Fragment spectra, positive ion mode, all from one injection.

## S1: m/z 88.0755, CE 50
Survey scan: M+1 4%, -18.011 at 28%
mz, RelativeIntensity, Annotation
43.0178, 17, C2H3O+ (C2H7N lost)
70.0651, 66, C4H8N+ (H2O lost)
73.7376, 8, 
88.0757, 100, precursor
ID: Likely formula C4H9NO ([M+H]+, ion C4H10NO+). Eluted at 764 s.
Chance of each structure for C4H9NO [M+H]+: Dimethylacetamide, CC(=O)N(C)C (0.12); 3-aminobutan-2-one, CC(=O)C(C)N (0.07); pyrrolidin-3-ol, OC1CCNC1 (0.04); 2-(1-Aziridinyl)ethanol, OCCN1CC1 (0.03); none of these (0.74)

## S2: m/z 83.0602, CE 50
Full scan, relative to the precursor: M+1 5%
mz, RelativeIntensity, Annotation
42.0338, 100, C2H4N+ (C2H3N lost)
42.6924, 3, 
55.8074, 3, 
59.6654, 3, 
83.0601, 30, precursor
ID: Ion formula C4H7N2+; adduct and structure open. A better scan would help confirm this. Eluted at 764 s.

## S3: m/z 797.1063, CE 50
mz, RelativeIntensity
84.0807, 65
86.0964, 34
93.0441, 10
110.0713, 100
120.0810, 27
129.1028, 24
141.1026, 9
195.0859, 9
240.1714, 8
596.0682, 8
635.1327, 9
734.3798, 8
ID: By mass alone: 120.0810 C8H10N+, 110.0713 C5H8N3+, 86.0964 C5H12N+, 84.0807 C5H10N+. Often a marker: 120.0810 (phenylalanine immonium), 110.0713 (histidine immonium), 86.0964 (leucine or isoleucine immonium); isomers are possible. No confident formula. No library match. The spectrum may be mixed. Eluted at 764 s.

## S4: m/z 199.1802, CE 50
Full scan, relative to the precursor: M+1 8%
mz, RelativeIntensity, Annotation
74.0964, 100, C4H12N+ (C7H11NO lost)
75.9276, 20, 
78.2600, 19, 
125.2153, 18, 
175.6521, 18, 
ID: Likely formula C11H22N2O ([M+H]+, ion C11H23N2O+). Class: Organic carbonic acids and derivatives. A better scan would help confirm this. Eluted at 764 s.
Chance of each structure for C11H22N2O [M+H]+: 3-cyclohexyl-1,1-diethylurea, CCN(CC)C(=O)NC1CCCCC1 (0.18); none of these (0.82)

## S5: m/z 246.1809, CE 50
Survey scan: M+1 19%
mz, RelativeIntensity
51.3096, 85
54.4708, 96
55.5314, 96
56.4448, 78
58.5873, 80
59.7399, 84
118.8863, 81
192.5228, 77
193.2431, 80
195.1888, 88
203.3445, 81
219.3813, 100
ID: Ion formula C11H24N3O3+; adduct and structure open. A better scan would help confirm this. Much of the strong signal is not assigned to this ion. Eluted at 764 s.

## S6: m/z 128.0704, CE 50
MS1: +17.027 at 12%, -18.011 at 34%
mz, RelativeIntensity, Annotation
59.1981, 22, 
64.1205, 28, 
71.6415, 26, 
82.0652, 100, C5H8N+ (CH2O2 lost)
89.0517, 23, 
128.0710, 84, precursor
ID: Ion formula C6H10NO2+; adduct and structure open. A better scan would help confirm this. Eluted at 764 s.
Chance of each structure: O=C(O)C1=NCCCC1 as [M+H]+ (0.28); Isoguvacine, O=C(O)C1=CCNCC1 as [M+H]+ (0.06); O=C(O)C1CCC(O)CN1 as [M+H-H2O]+ (0.04); 4-Methylene-proline, C=C1CNC(C(=O)O)C1 as [M+H]+ (0.04); none of these (0.58)

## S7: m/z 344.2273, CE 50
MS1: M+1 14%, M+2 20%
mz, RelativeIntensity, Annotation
81.0332, 90, C5H5O+
89.0601, 94, C4H9O2+
109.9569, 80, 
203.9616, 85, 
208.9164, 100, 
241.1429, 89, C13H21O4+ (CH13NO4 lost)
ID: Best ion formula, uncertain: C14H34NO8+. Eluted at 764 s.

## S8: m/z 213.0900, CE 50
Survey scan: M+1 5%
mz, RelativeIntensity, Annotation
48.8225, 20, 
49.3582, 21, 
68.2407, 23, 
70.2737, 19, 
73.6200, 21, 
83.6331, 22, 
88.0755, 100, C4H10NO+ (C2H7NO3S lost)
152.0376, 49, C4H10NO3S+ (C2H7NO lost)
205.3637, 21, 
ID: Likely formula C6H16N2O4S ([M+H]+, ion C6H17N2O4S+). Eluted at 765 s.

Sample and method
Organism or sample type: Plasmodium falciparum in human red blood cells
Acquired on: Thermo Orbitrap Exploris 240
Strain: PfD7-GFP
Health: infected
Material: red blood cells
Treatment: vehicle (DMSO)
Time: 8 h
Sample: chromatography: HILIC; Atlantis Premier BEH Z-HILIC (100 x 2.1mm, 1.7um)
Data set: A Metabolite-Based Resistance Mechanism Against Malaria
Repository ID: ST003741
